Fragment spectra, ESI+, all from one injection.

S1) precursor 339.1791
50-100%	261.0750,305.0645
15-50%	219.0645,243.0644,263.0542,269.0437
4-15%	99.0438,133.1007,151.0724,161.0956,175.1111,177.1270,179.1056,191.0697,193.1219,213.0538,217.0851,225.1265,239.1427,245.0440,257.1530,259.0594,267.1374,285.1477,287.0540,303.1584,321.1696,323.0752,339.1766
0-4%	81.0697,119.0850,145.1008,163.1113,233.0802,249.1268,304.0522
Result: Composition C18H27O6+; not identified further. This scan alone may not settle the call. Some main peaks are unassigned, so the spectrum may be mixed. RT = 3.5 min

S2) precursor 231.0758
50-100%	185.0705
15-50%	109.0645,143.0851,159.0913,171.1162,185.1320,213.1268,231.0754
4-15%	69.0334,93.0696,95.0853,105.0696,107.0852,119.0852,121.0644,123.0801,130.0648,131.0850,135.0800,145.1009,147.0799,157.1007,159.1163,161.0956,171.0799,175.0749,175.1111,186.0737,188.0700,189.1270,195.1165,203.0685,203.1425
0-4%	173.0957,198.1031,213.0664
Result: Composition C12H11N2O3+; not identified further. This scan alone may not settle the call. RT = 3.5 min

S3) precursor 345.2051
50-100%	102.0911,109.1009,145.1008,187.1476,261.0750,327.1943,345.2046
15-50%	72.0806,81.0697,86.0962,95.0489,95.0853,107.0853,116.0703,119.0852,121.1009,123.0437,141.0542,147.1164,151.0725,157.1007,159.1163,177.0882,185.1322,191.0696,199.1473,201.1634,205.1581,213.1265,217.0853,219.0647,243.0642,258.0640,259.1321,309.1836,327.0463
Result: Precursor loses H2O to 327.1943, 2 H2O to 309.1836, C6H10O4 to 199.1473. Low-mass fragments fit 159.1163 C12H15+, 157.1007 C12H13+, 147.1164 C11H15+, 145.1008 C11H13+, 141.0542 C7H9O3+, 123.0437 C7H7O2+, 119.0852 C9H11+, 116.0703 C5H10NO2+, 109.1009 C8H13+, 107.0853 C8H11+, 102.0911 C5H12NO+, 95.0853 C7H11+, 95.0489 C6H7O+, 86.0962 C5H12N+, 81.0697 C6H9+, 72.0806 C4H10N+. Formula: undetermined. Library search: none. RT = 3.5 min

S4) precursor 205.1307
50-100%	178.1197 [C9H17NNaO+ (loss of HCN)],205.1310 [C10H18N2NaO+ (precursor)]
15-50%	145.0840
4-15%	144.0803,145.1011,159.1164,177.0900,188.0337
0-4%	81.0697,105.0695,107.0857,117.0696,119.0855,121.0647,131.0852 [C10H11+ (loss of H7N2NaO)],132.0804 [C9H10N+ (loss of CH8NNaO)],145.0663,146.0872,147.0802,149.0958,159.0799,160.0751,178.0866,179.1232,187.0745,187.1109,188.0695,196.1309
Result: Best ion formula, uncertain: C10H18N2NaO+. This scan alone may not settle the call. RT = 3.6 min

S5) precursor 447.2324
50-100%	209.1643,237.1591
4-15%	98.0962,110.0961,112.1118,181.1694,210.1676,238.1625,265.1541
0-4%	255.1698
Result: Tentative formulas, best first: C20H35N2O9+, score 0.62. If C20H35N2O9+: fragments: 265.1541 C14H21N2O3+, 237.1591 C13H21N2O2+, 209.1643 C12H21N2O+, 181.1694 C11H21N2+, 112.1118 C7H14N+, 110.0961 C7H12N+, 98.0962 C6H12N+. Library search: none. RT = 3.6 min

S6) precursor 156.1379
50-100%	72.0806 [C4H10N+ (loss of C5H8O)]
15-50%	57.0700 [C4H9+ (loss of C5H9NO)],128.1066 [C7H14NO+ (loss of C2H4)]
4-15%	58.0653 [C3H8N+ (loss of C6H10O)],69.0698 [C5H9+ (loss of C4H9NO)],86.0962 [C5H12N+ (loss of C4H6O)]
0-4%	55.0544,73.0839,83.0853,97.0646,111.0802,138.0264,139.0751,156.1378 [C9H18NO+ (precursor)]
Result: Likely formula C9H17NO ([M+H]+, ion C9H18NO+). RT = 3.6 min

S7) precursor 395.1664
50-100%	275.1246 [C14H20NaO4+ (loss of C4H8O4)],359.1453
15-50%	125.0206 [C4H6NaO3+],377.1556 [C18H26NaO7+ (loss of H2O)],395.1655 [C18H28NaO8+ (precursor)]
4-15%	123.0437 [C7H7O2+],241.1216 [C16H17O2+ (loss of C2H11NaO6)],276.1279,360.1486,377.2306
0-4%	95.0488,107.0851,109.1009,125.0956,143.1060,145.1008,187.1477,205.1582,213.1267,327.1945,341.1728,341.2101,359.2198,378.1587
Result: Likely formula C18H28O8 ([M+Na]+, ion C18H28NaO8+). RT = 3.6 min

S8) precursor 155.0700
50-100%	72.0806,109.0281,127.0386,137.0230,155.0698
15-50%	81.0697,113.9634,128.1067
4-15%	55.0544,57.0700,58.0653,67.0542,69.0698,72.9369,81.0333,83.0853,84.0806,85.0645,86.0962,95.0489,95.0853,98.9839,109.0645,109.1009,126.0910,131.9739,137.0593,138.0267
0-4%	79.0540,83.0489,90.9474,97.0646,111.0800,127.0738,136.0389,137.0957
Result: Precursor loses C2H4 to 127.0386, C2H6O to 109.0281, C2H4O2 to 95.0489, C2H2O3 to 81.0697. Low-mass fragments fit 127.0386 C6H7O3+, 109.0645 C7H9O+, 109.0281 C6H5O2+, 95.0853 C7H11+, 95.0489 C6H7O+, 85.0645 C5H9O+, 83.0853 C6H11+, 81.0697 C6H9+, 81.0333 C5H5O+, 69.0698 C5H9+, 67.0542 C5H7+, 57.0700 C4H9+, 55.0544 C4H7+. Formula: undetermined. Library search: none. RT = 3.6 min

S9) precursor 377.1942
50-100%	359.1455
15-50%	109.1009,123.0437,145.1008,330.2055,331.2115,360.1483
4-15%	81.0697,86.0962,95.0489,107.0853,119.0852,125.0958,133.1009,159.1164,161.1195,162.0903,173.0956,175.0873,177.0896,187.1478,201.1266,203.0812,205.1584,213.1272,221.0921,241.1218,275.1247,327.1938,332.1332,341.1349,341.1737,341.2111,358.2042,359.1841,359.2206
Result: Best ion formula, uncertain: C21H29O6+. This scan alone may not settle the call. RT = 3.6 min

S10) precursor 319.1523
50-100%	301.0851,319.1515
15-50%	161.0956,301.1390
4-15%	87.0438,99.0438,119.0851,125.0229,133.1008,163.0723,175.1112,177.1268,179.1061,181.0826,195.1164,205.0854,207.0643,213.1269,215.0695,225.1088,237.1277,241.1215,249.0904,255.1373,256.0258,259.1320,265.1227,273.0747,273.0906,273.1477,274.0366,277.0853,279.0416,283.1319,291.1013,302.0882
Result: Likely formula C18H22O5 ([M+H]+, ion C18H23O5+). RT = 3.6 min

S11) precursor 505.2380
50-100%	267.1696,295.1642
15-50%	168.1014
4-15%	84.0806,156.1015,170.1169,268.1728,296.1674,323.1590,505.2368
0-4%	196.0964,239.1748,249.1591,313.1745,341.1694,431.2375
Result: Low-mass fragments fit 170.1169 C9H16NO2+, 84.0806 C5H10N+. Tentative formulas, best first: C23H41N2O6S2+, score 0.28. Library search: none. RT = 3.7 min

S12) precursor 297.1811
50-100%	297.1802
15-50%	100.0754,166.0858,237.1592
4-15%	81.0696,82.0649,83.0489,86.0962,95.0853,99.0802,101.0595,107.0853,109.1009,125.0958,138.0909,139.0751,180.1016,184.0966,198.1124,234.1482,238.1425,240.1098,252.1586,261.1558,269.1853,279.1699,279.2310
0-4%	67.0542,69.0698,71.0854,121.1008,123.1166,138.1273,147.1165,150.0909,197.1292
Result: Precursor loses H2O to 279.1699, CO to 269.1853, C2H4O2 to 237.1592. Low-mass fragments fit 150.0909 C9H12NO+, 147.1165 C11H15+, 139.0751 C8H11O2+, 138.1273 C9H16N+, 138.0909 C8H12NO+, 125.0958 C8H13O+, 123.1166 C9H15+, 109.1009 C8H13+, 107.0853 C8H11+, 101.0595 C5H9O2+, 100.0754 C5H10NO+, 99.0802 C6H11O+, 95.0853 C7H11+, 86.0962 C5H12N+, 83.0489 C5H7O+, 82.0649 C5H8N+, 81.0696 C6H9+, 71.0854 C5H11+, 69.0698 C5H9+, 67.0542 C5H7+. Formula: undetermined. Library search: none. RT = 3.7 min

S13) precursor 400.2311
50-100%	86.0962 [C5H12N+],180.1014 [C10H14NO2+],208.0962 [C11H14NO3+ (loss of C9H20O4)],247.1662
15-50%	81.0696 [C6H9+],95.0853 [C7H11+],107.0854 [C8H11+],109.1008 [C8H13+],119.0853 [C9H11+],121.1008,133.1009 [C10H13+],147.1164 [C11H15+],159.1163 [C12H15+],212.0909 [C10H14NO4+ (loss of C10H20O3)],223.1073,241.1187,243.1350,251.1024,261.1452,345.2039
4-15%	93.0696 [C7H9+],105.0695 [C8H9+],135.1161 [C10H15+],145.1011 [C11H13+],146.0599 [C9H8NO+],151.0751 [C9H11O2+],175.1114 [C12H15O+],259.1306,269.1136,293.1858,359.1465,363.2147,365.2458,383.1864,383.2579,400.2293 [C20H34NO7+ (precursor)]
Result: Best ion formula, uncertain: C20H34NO7+. This scan alone may not settle the call. RT = 3.7 min

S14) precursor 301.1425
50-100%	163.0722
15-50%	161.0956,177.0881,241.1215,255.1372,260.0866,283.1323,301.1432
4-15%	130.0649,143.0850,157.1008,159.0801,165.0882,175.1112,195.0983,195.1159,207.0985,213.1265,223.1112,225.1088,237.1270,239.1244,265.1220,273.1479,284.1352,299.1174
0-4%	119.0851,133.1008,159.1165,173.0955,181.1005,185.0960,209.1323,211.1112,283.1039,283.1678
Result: Composition C18H21O4+; not identified further. RT = 3.7 min

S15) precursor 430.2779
50-100%	159.1164 [C12H15+],201.1632 [C15H21+],247.1686,359.2204 [C22H31O4+ (loss of H9NO3)]
15-50%	86.0962,95.0854 [C7H11+],99.0438 [C5H7O2+],109.1010 [C8H13+],119.0853 [C9H11+],121.1010,127.1113 [C8H15O+],133.1008 [C10H13+],139.0386 [C7H7O3+],145.1007 [C11H13+],147.1166 [C11H15+],159.0646 [C7H11O4+],161.0957 [C11H13O+],161.1319 [C12H17+],187.1478 [C14H19+],188.0700 [C11H10NO2+],199.1800,205.1581 [C14H21O+],214.1068 [C10H16NO4+],216.1225 [C10H18NO4+],219.1736 [C15H23O+],229.1578 [C16H21O+],237.0864,309.1843,313.2152 [C21H29O2+ (loss of CH11NO5)],327.1941 [C21H27O3+ (loss of CH13NO4)],331.2255 [C21H31O3+ (loss of CH9NO4)],341.2080,377.2321 [C22H33O5+ (loss of 2 H2O + NH3)]
4-15%	141.0541 [C7H9O3+],175.1114 [C12H15O+],412.2831
Result: Best ion formula, uncertain: C22H40NO7+. RT = 3.7 min

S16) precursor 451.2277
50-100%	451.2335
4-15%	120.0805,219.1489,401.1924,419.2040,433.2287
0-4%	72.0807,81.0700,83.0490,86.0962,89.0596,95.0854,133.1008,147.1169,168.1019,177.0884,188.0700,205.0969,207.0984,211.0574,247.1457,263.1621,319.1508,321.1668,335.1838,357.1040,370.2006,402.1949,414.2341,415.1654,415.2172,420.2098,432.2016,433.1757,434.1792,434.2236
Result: Low-mass fragments fit 168.1019 C9H14NO2+, 147.1169 C11H15+, 133.1008 C10H13+, 120.0805 C8H10N+, 95.0854 C7H11+, 89.0596 C4H9O2+, 86.0962 C5H12N+, 83.0490 C5H7O+, 81.0700 C6H9+, 72.0807 C4H10N+. Formula: undetermined. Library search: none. RT = 3.7 min

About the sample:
Organism: Alternaria
Instrument: Q Exactive
Sample: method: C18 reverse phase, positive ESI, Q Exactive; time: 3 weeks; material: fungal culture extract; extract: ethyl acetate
Dataset: Chemical and Genetic Fungal Diversity
Tags: LCMS, ALTERNARIA
